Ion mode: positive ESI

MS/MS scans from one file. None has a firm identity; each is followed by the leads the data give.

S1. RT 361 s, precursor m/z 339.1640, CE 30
Vs (>70%): 339.164 [C13H24N4NaO5+ precursor]
S (30-70%): 322.137 [C13H21N3NaO5+ (loss of NH3)]
M (10-30%): 155.043 [C4H8N2NaO3+]	250.152 [C11H21N3NaO2+ (loss of C2H3NO3)]
W (<10%): 70.066 [C4H8N+]	86.097 [C5H12N+]	110.071 [C5H8N3+]	116.071 [C5H10NO2+]	138.016 [C4H5NNaO3+]	151.048 [C5H8N2NaO2+]	152.032 [C5H7NNaO3+]	169.058 [C5H10N2NaO3+]	177.085	179.115 [C8H16N2NaO+]	211.105 [C8H16N2NaO3+]	221.103 [C10H13N4O2+]	222.107	224.137 [C9H19N3NaO2+]	234.158 [C11H21N3NaO+]	239.113 [C10H15N4O3+]	250.101	294.141
Which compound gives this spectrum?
Tentative composition C13H24N4NaO5+.

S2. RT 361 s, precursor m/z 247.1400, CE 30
Vs (>70%): 247.140 [C9H19N4O4+ precursor]
S (30-70%): 72.081 [C4H10N+]	175.119 [C6H15N4O2+ (loss of C3H4O2)]	188.092 [C8H14NO4+ (loss of CH5N3)]
M (10-30%): 70.066 [C4H8N+]	115.087 [C5H11N2O+]	116.071 [C5H10NO2+]	148.060 [C5H10NO4+ (loss of C4H9N3)]	187.108 [C8H15N2O3+ (loss of CH4N2O)]
W (<10%): 60.056	90.055 [C3H8NO2+]	102.055 [C4H8NO2+]	112.087 [C5H10N3+]	113.071 [C5H9N2O+]	114.055 [C5H8NO2+]	130.050 [C5H8NO3+]	130.097 [C5H12N3O+]	142.086 [C7H12NO2+]	144.102 [C7H14NO2+]	158.092 [C6H12N3O2+ (loss of C3H7NO2)]	213.087	230.113 [C9H16N3O4+ (loss of NH3)]
What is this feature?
C9H19N4O4+; most likely C9H18N4O4 as [M+H]+. No structure assigned.
Candidates for C9H18N4O4 [M+H]+, with the chance of each: CC(O)C(=O)NC(CCCNC(=N)N)C(=O)O (in silico): 13%; none of these: 87%

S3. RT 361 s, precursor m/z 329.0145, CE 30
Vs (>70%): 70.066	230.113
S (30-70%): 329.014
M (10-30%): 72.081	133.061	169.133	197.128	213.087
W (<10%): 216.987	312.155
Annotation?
Composition C9H11N2NaO8P+; not identified further. Another ion of the same compound would help confirm this.

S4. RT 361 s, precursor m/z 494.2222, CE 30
Vs (>70%): 494.222 [C20H33N5NaO8+ precursor]
S (30-70%): 248.100 [C10H15N3NaO3+]	395.153 [C15H24N4NaO7+ (loss of C5H9NO)]
M (10-30%): 266.111 [C10H17N3NaO4+]
W (<10%): 54.913	54.914	70.066 [C4H8N+]	110.072	151.048 [C5H8N2NaO2+]	152.032 [C5H7NNaO3+]	169.058 [C5H10N2NaO3+]	170.042 [C5H9NNaO4+]	230.090 [C10H13N3NaO2+]	249.085	267.095	315.142	349.147	359.132	377.143 [C15H22N4NaO6+]	378.127 [C15H21N3NaO7+]	476.211 [C20H31N5NaO7+ (loss of H2O)]	477.194
What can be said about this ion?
C20H33N5NaO8+; most likely C20H33N5O8 as [M+Na]+. No structure assigned.

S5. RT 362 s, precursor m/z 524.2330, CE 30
Vs (>70%): 524.232 [C21H35N5NaO9+ precursor]
S (30-70%): 425.164 [C16H26N4NaO8+ (loss of C5H9NO)]
M (10-30%): 296.121 [C11H19N3NaO5+]
W (<10%): 70.066 [C4H8N+]	138.052	169.058	170.042	181.058	199.069 [C6H12N2NaO4+]	266.111 [C10H17N3NaO4+]	267.095 [C10H16N2NaO5+]	278.111 [C11H17N3NaO4+]	336.116	349.148	366.164	379.159 [C15H24N4NaO6+]	395.154 [C15H24N4NaO7+]	407.153 [C16H24N4NaO7+]	408.125	494.222	506.222
What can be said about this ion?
C21H35N5NaO9+; most likely C21H35N5O9 as [M+Na]+. No structure assigned. Another ion of the same compound would help confirm this.

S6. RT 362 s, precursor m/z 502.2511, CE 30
Vs (>70%): 70.066 [C4H8N+]	344.181 [C15H26N3O6+]
S (30-70%): 199.108 [C9H15N2O3+]	227.102 [C10H15N2O4+]
M (10-30%): 229.118 [C10H17N2O4+]
W (<10%): 72.081	118.086	131.082	157.097	167.081	183.113 [C9H15N2O2+]	185.092	238.118	245.113	247.128	326.170	385.171 [C16H25N4O7+]	484.240 [C21H34N5O8+ (loss of H2O)]	502.250 [C21H36N5O9+ precursor]
Annotation?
C21H36N5O9+; most likely C21H35N5O9 as [M+H]+. No structure assigned. Class: Polypeptides.

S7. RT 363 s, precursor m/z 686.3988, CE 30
Vs (>70%): 686.398 [C33H52N9O7+ precursor]
S (30-70%): 70.066 [C4H8N+]
M (10-30%): 112.087 [C5H10N3+]	169.108 [C7H13N4O+]	197.103 [C8H13N4O2+]	229.154 [C11H21N2O3+]
W (<10%): 120.081 [C8H10N+]	127.087 [C6H11N2O+]	140.082 [C6H10N3O+]	154.097 [C7H12N3O+]	155.081 [C7H11N2O2+]	157.108 [C6H13N4O+]	214.130 [C8H16N5O2+]	217.133 [C13H17N2O+]	245.128	294.156 [C13H20N5O3+]	413.229 [C20H33N2O7+]	430.256	441.223	556.288 [C27H38N7O6+]	573.314 [C27H41N8O6+]	669.371 [C33H49N8O7+ (loss of NH3)]
Which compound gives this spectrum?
Tentatively CCC(C)C(NC(=O)C1CCCN1C(=O)C(Cc1ccccc1)NC(=O)C1CCCN1C(=O)CNC(=O)C(N)CCCNC(=N)N)C(=O)O or a related isomer (C33H51N9O7, [M+H]+). Class: Polypeptides.
Candidates for C33H51N9O7 [M+H]+, with the chance of each: CCC(C)C(NC(=O)C1CCCN1C(=O)C(Cc1ccccc1)NC(=O)C1CCCN1C(=O)CNC(=O)C(N)CCCNC(=N)N)C(=O)O: 69%; none of these: 31%

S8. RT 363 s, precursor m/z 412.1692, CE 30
Vs (>70%): 412.169 [C16H27N3NaO8+ precursor]
M (10-30%): 180.027 [C6H7NNaO4+]	283.126 [C11H20N2NaO5+]
W (<10%): 70.066 [C4H8N+]	103.040 [C4H7O3+]	103.044	108.079 [C5H11NNa+]	110.072 [C5H8N3+]	152.032 [C5H7NNaO3+]	170.042 [C5H9NNaO4+]	248.089 [C11H15NNaO4+]	265.116 [C11H18N2NaO4+]	299.085 [C10H16N2NaO7+]	377.132	394.159 [C16H25N3NaO7+ (loss of H2O)]
Which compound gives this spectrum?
Tentatively Leu-Glu-Glu, CC(C)CC(N)C(=O)NC(CCC(=O)O)C(=O)NC(CCC(=O)O)C(=O)O or a related isomer (C16H27N3O8, [M+Na]+). Class: Polypeptides. Another ion of the same compound would help confirm this.

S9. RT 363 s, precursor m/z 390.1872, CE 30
Vs (>70%): 86.097 [C5H12N+]
S (30-70%): 215.139 [C10H19N2O3+]	243.134 [C11H19N2O4+]
M (10-30%): 84.045 [C4H6NO+]	102.055 [C4H8NO2+]	130.050 [C5H8NO3+]	148.060 [C5H10NO4+]	241.082 [C10H13N2O5+]	259.092 [C10H15N2O6+]	390.187 [C16H28N3O8+ precursor]
W (<10%): 170.118	197.128	277.103 [C10H17N2O7+]	372.177
What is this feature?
Tentatively Leu-Glu-Glu, CC(C)CC(N)C(=O)NC(CCC(=O)O)C(=O)NC(CCC(=O)O)C(=O)O or a related isomer (C16H27N3O8, [M+H]+).
Candidates for C16H27N3O8 [M+H]+, with the chance of each: Leu-Glu-Glu, CC(C)CC(N)C(=O)NC(CCC(=O)O)C(=O)NC(CCC(=O)O)C(=O)O: 40%; Ile-Glu-Glu, CCC(C)C(N)C(=O)NC(CCC(=O)O)C(=O)NC(CCC(=O)O)C(=O)O: 6%; none of these: 54%

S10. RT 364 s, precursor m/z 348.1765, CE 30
Vs (>70%): 86.097 [C5H12N+]	106.050 [C3H8NO3+]
S (30-70%): 197.128 [C10H17N2O2+]	215.139 [C10H19N2O3+]	243.134 [C11H19N2O4+]
M (10-30%): 60.045 [C2H6NO+]	84.045 [C4H6NO+]	102.055 [C4H8NO2+]	129.066 [C5H9N2O2+]	173.128 [C8H17N2O2+]	201.124 [C9H17N2O3+]	225.123 [C11H17N2O3+]	312.155 [C14H22N3O5+ (loss of 2 H2O)]	330.166 [C14H24N3O6+ (loss of H2O)]	348.176 [C14H26N3O7+ precursor]
W (<10%): 72.081 [C4H10N+]	74.061 [C3H8NO+]	88.040 [C3H6NO2+]	101.071 [C4H9N2O+]	141.066 [C6H9N2O2+]	170.118 [C9H16NO2+]	219.134 [C9H19N2O4+]
What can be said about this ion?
Tentatively Glu-Leu-Ser, CC(C)CC(NC(=O)C(N)CCC(=O)O)C(=O)NC(CO)C(=O)O or a related isomer (C14H25N3O7, [M+H]+). Class: Polypeptides.
Candidates for C14H25N3O7 [M+H]+, with the chance of each: Glu-Leu-Ser, CC(C)CC(NC(=O)C(N)CCC(=O)O)C(=O)NC(CO)C(=O)O: 5%; Leu-Glu-Ser, CC(C)CC(N)C(=O)NC(CCC(=O)O)C(=O)NC(CO)C(=O)O: 4%; Ile-Glu-Ser, CCC(C)C(N)C(=O)NC(CCC(=O)O)C(=O)NC(CO)C(=O)O: 4%; none of these: 87%

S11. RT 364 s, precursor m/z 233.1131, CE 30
Vs (>70%): 72.081 [C4H10N+]
W (<10%): 55.055 [C4H7+]	125.071	233.113 [C9H17N2O5+ precursor]
What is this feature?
Likely H-val-asp-oh, CC(C)C(N)C(=O)NC(CC(=O)O)C(=O)O or a close isomer (C9H16N2O5, [M+H]+).
Candidates for C9H16N2O5 [M+H]+, with the chance of each: H-val-asp-oh, CC(C)C(N)C(=O)NC(CC(=O)O)C(=O)O: 72%; none of these: 28%

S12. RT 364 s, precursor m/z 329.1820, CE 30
Vs (>70%): 70.066 [C4H8N+]	230.113 [C9H16N3O4+ (loss of C5H9NO)]
S (30-70%): 329.181 [C14H25N4O5+ precursor]
M (10-30%): 72.081 [C4H10N+]	133.061 [C4H9N2O3+]	169.133 [C9H17N2O+]	197.128 [C10H17N2O2+]	213.087 [C9H13N2O4+]
W (<10%): 159.077	312.154
Best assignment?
Tentatively Val-Pro-Asn, CC(C)C(N)C(=O)N1CCCC1C(=O)NC(CC(N)=O)C(=O)O or a related isomer (C14H24N4O5, [M+H]+).
Candidates for C14H24N4O5 [M+H]+, with the chance of each: Val-Pro-Asn, CC(C)C(N)C(=O)N1CCCC1C(=O)NC(CC(N)=O)C(=O)O: 61%; none of these: 39%

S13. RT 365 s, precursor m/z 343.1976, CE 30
Vs (>70%): 70.066 [C4H8N+]	244.129 [C10H18N3O4+ (loss of C5H9NO)]
S (30-70%): 147.076 [C5H11N2O3+]	343.197 [C15H27N4O5+ precursor]
M (10-30%): 72.081 [C4H10N+]	130.050 [C5H8NO3+]	169.133 [C9H17N2O+]	197.128 [C10H17N2O2+]
W (<10%): 84.045	101.071	227.102 [C10H15N2O4+]
Annotation?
Likely Val-Pro-Gln, CC(C)C(N)C(=O)N1CCCC1C(=O)NC(CCC(N)=O)C(=O)O or a close isomer (C15H26N4O5, [M+H]+). Class: Carboxylic acids and derivatives.
Candidates for C15H26N4O5 [M+H]+, with the chance of each: Val-Pro-Gln, CC(C)C(N)C(=O)N1CCCC1C(=O)NC(CCC(N)=O)C(=O)O: 70%; none of these: 30%

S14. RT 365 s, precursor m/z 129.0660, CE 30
Vs (>70%): 83.061 [C4H7N2+ (loss of CH2O2)]
M (10-30%): 129.066 [C5H9N2O2+ precursor]
W (<10%): 56.050
What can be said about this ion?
C5H9N2O2+; most likely C5H8N2O2 as [M+H]+. No structure assigned.
Candidates for C5H8N2O2 [M+H]+, with the chance of each: 1,2,5,6-tetrahydropyrimidine-6-carboxylic acid, O=C(O)C1CC=NCN1: 6%; 2-methyl-4,5-dihydro-1H-imidazole-5-carboxylic acid, CC1=NCC(C(=O)O)N1: 6%; none of these: 88%

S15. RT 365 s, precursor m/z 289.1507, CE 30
Vs (>70%): 289.150 [C11H21N4O5+ precursor]
M (10-30%): 70.066 [C4H8N+]	140.082 [C6H10N3O+]	175.119 [C6H15N4O2+]
W (<10%): 60.056	72.081 [C4H10N+]	87.045 [C4H7O2+]	95.061 [C5H7N2+]	112.087 [C5H10N3+]	114.055 [C5H8NO2+]	115.039 [C5H7O3+]	115.087 [C5H11N2O+]	116.071 [C5H10NO2+]	158.092 [C6H12N3O2+]	186.124 [C8H16N3O2+]	208.107 [C10H14N3O2+ (loss of CH7NO3)]	211.108 [C10H15N2O3+ (loss of CH6N2O2)]	212.092 [C10H14NO4+ (loss of CH7N3O)]	230.102 [C10H16NO5+ (loss of CH5N3)]	236.103 [C11H14N3O3+ (loss of 2 H2O + NH3)]	254.113 [C11H16N3O4+ (loss of H2O + NH3)]	272.124 [C11H18N3O5+ (loss of NH3)]
Identity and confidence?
Tentative composition C11H21N4O5+. Class: Carboxylic acids and derivatives.

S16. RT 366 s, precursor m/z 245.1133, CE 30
Vs (>70%): 70.066 [C4H8N+]
M (10-30%): 245.113 [C10H17N2O5+ precursor]
W (<10%): 148.060
Annotation?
Likely Prolylglutamic acid, O=C(O)CCC(NC(=O)C1CCCN1)C(=O)O or a close isomer (C10H16N2O5, [M+H]+). Class: Carboxylic acids and derivatives.
Candidates for C10H16N2O5 [M+H]+, with the chance of each: Prolylglutamic acid, O=C(O)CCC(NC(=O)C1CCCN1)C(=O)O: 72%; none of these: 28%

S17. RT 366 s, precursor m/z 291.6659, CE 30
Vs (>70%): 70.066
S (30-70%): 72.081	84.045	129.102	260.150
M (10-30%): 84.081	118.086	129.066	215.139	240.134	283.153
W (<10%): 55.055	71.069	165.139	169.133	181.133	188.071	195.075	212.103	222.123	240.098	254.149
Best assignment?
No confident match or formula.

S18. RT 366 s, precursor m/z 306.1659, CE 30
Vs (>70%): 173.128 [C8H17N2O2+]
S (30-70%): 86.097 [C5H12N+]	201.123 [C9H17N2O3+]
M (10-30%): 60.045 [C2H6NO+]	87.056 [C3H7N2O+]
W (<10%): 106.050	128.107 [C7H14NO+]	219.134	288.155 [C12H22N3O5+ (loss of H2O)]
Which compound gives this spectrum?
C12H24N3O6+; most likely C12H23N3O6 as [M+H]+. No structure assigned.
Candidates for C12H23N3O6 [M+H]+, with the chance of each: Ser-Leu-Ser, CC(C)CC(NC(=O)C(N)CO)C(=O)NC(CO)C(=O)O: 16%; Ser-Ile-Ser, CCC(C)C(NC(=O)C(N)CO)C(=O)NC(CO)C(=O)O: 4%; none of these: 80%

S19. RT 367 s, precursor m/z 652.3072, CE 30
Vs (>70%): 652.306 [C30H43N7NaO8+ precursor]
M (10-30%): 524.248	607.284 [C29H40N6NaO7+ (loss of CH3NO)]
W (<10%): 70.066 [C4H8N+]	129.102 [C6H13N2O+]	147.076 [C5H11N2O3+]	151.048 [C5H8N2NaO2+]	169.058 [C5H10N2NaO3+]	188.068	244.129	262.116	263.115 [C15H16N2NaO+]	266.111 [C10H17N3NaO4+]	280.126	347.129	381.190 [C19H26N4NaO3+]	391.174	409.185	427.194	440.250 [C20H34N5O6+]	553.271	635.279 [C30H40N6NaO8+ (loss of NH3)]
What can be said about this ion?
Tentative composition C30H43N7NaO8+.

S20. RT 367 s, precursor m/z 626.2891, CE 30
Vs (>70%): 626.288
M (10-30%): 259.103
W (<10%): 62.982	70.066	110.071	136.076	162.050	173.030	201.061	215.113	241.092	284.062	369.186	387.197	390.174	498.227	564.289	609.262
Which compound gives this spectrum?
Small ions: 136.076 C8H10NO+, 70.066 C4H8N+. Ranked ion formulas (unconfirmed): C33H44N3O7S+ (92% of fragment height).

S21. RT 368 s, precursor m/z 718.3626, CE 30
Vs (>70%): 70.066 [C4H8N+]
S (30-70%): 86.097 [C5H12N+]	181.097 [C9H13N2O2+]	199.108 [C9H15N2O3+]	530.282
M (10-30%): 171.113 [C8H15N2O2+]	187.144 [C9H19N2O2+]	201.087 [C8H13N2O4+]	243.134 [C11H19N2O4+]	294.181 [C15H24N3O3+]	482.261	500.271	718.363 [C30H52N7O13+ precursor]
W (<10%): 116.071 [C5H10NO2+]	155.081 [C7H11N2O2+]	161.092 [C6H13N2O3+]	189.087 [C7H13N2O4+]	215.139 [C10H19N2O3+]	312.191	369.177	441.234	629.314 [C27H45N6O11+ (loss of C3H7NO2)]
Best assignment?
C30H52N7O13+; most likely C30H51N7O13 as [M+H]+. No structure assigned.

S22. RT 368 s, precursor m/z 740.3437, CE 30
Vs (>70%): 740.344 [C30H51N7NaO13+ precursor]
M (10-30%): 669.307 [C27H46N6NaO12+ (loss of C3H5NO)]
W (<10%): 70.066 [C4H8N+]	307.137	309.117	337.148	339.128 [C12H20N4NaO6+]	365.144	376.195	383.153	406.206	427.180	450.232	452.212	494.259	496.237	540.265	623.301 [C26H44N6NaO10+]	625.279 [C25H42N6NaO11+]	651.296 [C27H44N6NaO11+ (loss of C3H7NO2)]	696.317 [C28H47N7NaO12+ (loss of C2H4O)]	722.337
Which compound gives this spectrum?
C30H51N7NaO13+; most likely C30H51N7O13 as [M+Na]+. No structure assigned. Another ion of the same compound would help confirm this.
